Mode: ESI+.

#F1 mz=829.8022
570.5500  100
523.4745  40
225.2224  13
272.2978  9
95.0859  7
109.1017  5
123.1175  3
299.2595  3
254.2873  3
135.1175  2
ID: Fragments with one fitting formula: 109.1017 C8H13+, 95.0859 C7H11+. No confident formula. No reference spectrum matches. Elutes at 27.7 min.

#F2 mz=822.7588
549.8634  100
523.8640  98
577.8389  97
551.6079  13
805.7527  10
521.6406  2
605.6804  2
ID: Best ion formula, uncertain: C51H100NO6+. This scan alone may not settle the call. Some main peaks are unassigned, so the spectrum may be mixed. Elutes at 27.7 min.

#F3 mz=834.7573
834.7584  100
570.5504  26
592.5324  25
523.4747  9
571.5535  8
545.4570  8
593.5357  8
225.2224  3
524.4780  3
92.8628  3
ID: Best ion formula, uncertain: C52H100NO6+. This scan alone may not settle the call. Elutes at 27.8 min.

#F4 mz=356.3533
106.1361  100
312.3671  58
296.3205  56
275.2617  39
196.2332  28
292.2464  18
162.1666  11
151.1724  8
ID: Best ion formula, uncertain: C22H46NO2+. Some main peaks are unassigned, so the spectrum may be mixed. Elutes at 27.8 min.

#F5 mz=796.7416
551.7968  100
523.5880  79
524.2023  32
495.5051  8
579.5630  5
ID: Best ion formula, uncertain: C49H98NO6+. This scan alone may not settle the call. Some main peaks are unassigned, so the spectrum may be mixed. Elutes at 27.8 min.

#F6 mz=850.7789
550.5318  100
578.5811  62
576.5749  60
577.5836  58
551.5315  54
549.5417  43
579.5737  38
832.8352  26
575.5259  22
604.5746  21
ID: Best ion formula, uncertain: C53H102NO6+. What was isolated is the M+2 isotope of that ion. Elutes at 27.8 min.

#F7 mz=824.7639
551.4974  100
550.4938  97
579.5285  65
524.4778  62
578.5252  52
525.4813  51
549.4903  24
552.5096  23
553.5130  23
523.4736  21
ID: Best ion formula, uncertain: C51H100NO6+. What was isolated is the M+2 isotope of that ion. Elutes at 27.8 min.

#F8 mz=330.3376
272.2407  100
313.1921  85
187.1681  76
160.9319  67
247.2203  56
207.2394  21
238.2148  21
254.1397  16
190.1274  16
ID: Best ion formula, uncertain: C20H44NO2+. Some main peaks are unassigned, so the spectrum may be mixed. Elutes at 27.9 min.

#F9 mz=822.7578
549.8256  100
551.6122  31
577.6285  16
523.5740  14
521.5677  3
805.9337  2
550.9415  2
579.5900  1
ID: Best ion formula, uncertain: C51H100NO6+. This scan alone may not settle the call. Some main peaks are unassigned, so the spectrum may be mixed. Elutes at 27.9 min.

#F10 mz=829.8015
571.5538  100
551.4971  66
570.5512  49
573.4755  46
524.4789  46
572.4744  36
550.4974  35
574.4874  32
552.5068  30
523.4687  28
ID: No confident formula. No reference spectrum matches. Elutes at 27.9 min.

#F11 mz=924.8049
579.5602  100
907.7547  29
623.5131  16 <C37H69NO6+•>
651.5568  13 <C40H75O6+>
311.2083  7
293.1877  3
341.2962  2
313.2689  1
227.1924  1
ID: Composition C59H106NO6+; not identified further. Class: Glycerolipids. This scan alone may not settle the call. (p = 0.97). Elutes at 28.0 min.

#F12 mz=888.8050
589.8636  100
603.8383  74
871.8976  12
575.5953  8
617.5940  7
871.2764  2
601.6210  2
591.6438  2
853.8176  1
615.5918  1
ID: Composition C56H106NO6+; not identified further. This scan alone may not settle the call. Some main peaks are unassigned, so the spectrum may be mixed. Elutes at 28.0 min.

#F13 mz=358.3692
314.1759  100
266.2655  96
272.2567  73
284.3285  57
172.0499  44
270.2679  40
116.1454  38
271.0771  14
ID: Best ion formula, uncertain: C22H48NO2+. Elutes at 28.0 min.

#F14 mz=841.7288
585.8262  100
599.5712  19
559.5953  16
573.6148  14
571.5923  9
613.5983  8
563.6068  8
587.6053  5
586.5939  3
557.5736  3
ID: Composition C52H98NaO6+; not identified further. This scan alone may not settle the call. Some main peaks are unassigned, so the spectrum may be mixed. Elutes at 28.0 min.

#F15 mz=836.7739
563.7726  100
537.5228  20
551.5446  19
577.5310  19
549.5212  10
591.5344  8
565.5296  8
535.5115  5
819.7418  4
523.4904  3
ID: Best ion formula, uncertain: C52H102NO6+. Some main peaks are unassigned, so the spectrum may be mixed. Elutes at 28.1 min.

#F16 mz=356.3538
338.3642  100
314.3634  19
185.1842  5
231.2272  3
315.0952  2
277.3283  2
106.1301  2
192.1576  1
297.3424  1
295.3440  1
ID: Composition C22H46NO2+; not identified further. Some main peaks are unassigned, so the spectrum may be mixed. Elutes at 28.1 min.

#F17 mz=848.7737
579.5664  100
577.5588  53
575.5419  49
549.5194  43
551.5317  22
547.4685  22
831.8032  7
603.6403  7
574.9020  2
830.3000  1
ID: Best ion formula, uncertain: C53H102NO6+. Elutes at 28.1 min.

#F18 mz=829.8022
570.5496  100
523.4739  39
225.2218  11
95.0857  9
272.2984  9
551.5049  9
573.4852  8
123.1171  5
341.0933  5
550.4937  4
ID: Fragments with one fitting formula: 123.1171 C9H15+, 95.0857 C7H11+. No confident formula. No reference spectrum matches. Elutes at 28.1 min.

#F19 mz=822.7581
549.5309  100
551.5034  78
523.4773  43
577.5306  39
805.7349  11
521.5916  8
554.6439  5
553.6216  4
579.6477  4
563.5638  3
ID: Composition C51H100NO6+; not identified further. Elutes at 28.1 min.

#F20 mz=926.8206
909.8184  100 <C59H107NO5+•>
605.5770  46
653.5922  32
625.5415  31 <C38H73O6+>
579.5789  29
627.5748  12 <C42H75O3+>
313.3454  5
287.1884  5
603.5638  5
891.8727  5
ID: Best ion formula, uncertain: C59H108NO6+. (p = 0.80). Elutes at 28.1 min.

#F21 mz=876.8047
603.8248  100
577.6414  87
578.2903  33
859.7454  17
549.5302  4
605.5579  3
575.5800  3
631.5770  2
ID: Best ion formula, uncertain: C55H106NO6+. Some main peaks are unassigned, so the spectrum may be mixed. Elutes at 28.2 min.

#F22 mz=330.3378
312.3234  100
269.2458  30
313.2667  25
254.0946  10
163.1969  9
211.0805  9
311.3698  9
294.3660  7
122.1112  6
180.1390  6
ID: Best ion formula, uncertain: C20H44NO2+. Elutes at 28.2 min.

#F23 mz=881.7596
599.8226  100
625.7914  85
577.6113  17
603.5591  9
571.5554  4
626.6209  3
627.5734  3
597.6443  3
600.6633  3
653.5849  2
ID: Composition C55H102NaO6+; not identified further. This scan alone may not settle the call. Some main peaks are unassigned, so the spectrum may be mixed. Elutes at 28.2 min.

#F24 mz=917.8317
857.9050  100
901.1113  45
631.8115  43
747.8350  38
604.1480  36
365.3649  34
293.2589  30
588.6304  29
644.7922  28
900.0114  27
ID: Best ion formula, uncertain: C57H109N2O6+. Another ion of the same compound would help confirm this. Elutes at 28.2 min.

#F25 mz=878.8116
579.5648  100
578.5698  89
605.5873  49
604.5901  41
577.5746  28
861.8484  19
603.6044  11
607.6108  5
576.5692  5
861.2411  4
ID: Best ion formula, uncertain: C55H106NO6+. What was isolated is the M+2 isotope of that ion. Elutes at 28.2 min.

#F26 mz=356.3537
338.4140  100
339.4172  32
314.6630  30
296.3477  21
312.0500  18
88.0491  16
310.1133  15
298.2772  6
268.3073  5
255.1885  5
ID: Composition C22H46NO2+; not identified further. Some main peaks are unassigned, so the spectrum may be mixed. Elutes at 28.2 min.

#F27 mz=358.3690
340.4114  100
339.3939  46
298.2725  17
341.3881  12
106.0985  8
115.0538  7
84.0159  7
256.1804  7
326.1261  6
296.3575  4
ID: Best ion formula, uncertain: C22H48NO2+. This scan alone may not settle the call. Some main peaks are unassigned, so the spectrum may be mixed. Elutes at 28.3 min.

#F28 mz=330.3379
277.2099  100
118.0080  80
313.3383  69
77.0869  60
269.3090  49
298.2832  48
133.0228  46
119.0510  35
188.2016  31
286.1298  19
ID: Best ion formula, uncertain: C20H44NO2+. Some main peaks are unassigned, so the spectrum may be mixed. Elutes at 28.3 min.

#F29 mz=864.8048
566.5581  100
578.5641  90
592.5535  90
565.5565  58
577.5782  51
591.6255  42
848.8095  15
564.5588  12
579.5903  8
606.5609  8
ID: Best ion formula, uncertain: C54H106NO6+. Elutes at 28.4 min.

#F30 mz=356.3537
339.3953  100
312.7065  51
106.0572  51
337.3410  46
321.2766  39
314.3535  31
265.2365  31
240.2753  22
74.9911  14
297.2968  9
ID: Best ion formula, uncertain: C22H46NO2+. Some main peaks are unassigned, so the spectrum may be mixed. Elutes at 28.4 min.

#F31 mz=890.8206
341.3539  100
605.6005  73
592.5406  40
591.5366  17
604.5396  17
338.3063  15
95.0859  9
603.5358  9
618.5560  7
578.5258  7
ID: Composition C56H108NO6+; not identified further. Elutes at 28.4 min.

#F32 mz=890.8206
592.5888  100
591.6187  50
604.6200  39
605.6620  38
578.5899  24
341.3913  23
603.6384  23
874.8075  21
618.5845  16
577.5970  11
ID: Best ion formula, uncertain: C56H108NO6+. Elutes at 28.4 min.

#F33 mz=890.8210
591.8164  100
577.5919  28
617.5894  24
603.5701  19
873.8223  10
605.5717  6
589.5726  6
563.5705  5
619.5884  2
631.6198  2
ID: Best ion formula, uncertain: C56H108NO6+. Elutes at 28.4 min.

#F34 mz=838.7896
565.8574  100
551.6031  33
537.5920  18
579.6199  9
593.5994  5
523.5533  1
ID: Best ion formula, uncertain: C52H104NO6+. Some main peaks are unassigned, so the spectrum may be mixed. Elutes at 28.4 min.

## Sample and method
Species: Homo sapiens
Acquired on: LTQ Orbitrap Velos
This injection: strain: HEK293T; time: 48 h; material: cells; treatment: viral protein NSP7 plasmid
Title: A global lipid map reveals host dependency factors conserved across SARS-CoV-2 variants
